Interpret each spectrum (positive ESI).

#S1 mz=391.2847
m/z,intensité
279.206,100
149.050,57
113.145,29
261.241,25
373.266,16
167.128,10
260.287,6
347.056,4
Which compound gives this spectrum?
Best ion formula, uncertain: C24H39O4+. Some main peaks are unassigned, so the spectrum may be mixed. Retention time: 1.1 min.

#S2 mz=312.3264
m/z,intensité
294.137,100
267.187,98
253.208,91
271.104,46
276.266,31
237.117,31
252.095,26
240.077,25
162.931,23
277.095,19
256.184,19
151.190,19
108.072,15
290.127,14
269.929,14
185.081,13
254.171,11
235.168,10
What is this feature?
Best ion formula, uncertain: C20H42NO+. A better scan would help confirm this. Some main peaks are unassigned, so the spectrum may be mixed. Retention time: 0.9 min.

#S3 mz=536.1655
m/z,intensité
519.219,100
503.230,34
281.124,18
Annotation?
Reads as siloxane background ion. A better scan would help confirm this. Confidence 0.93. Retention time: 1.1 min.

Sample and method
Organism: Homo sapiens
Acquired on: LTQ Orbitrap Velos
Method: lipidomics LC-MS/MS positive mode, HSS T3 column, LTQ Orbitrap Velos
Material: primary human airway epithelial cells
Time: 24 h
Treatment: mock infection
Dataset: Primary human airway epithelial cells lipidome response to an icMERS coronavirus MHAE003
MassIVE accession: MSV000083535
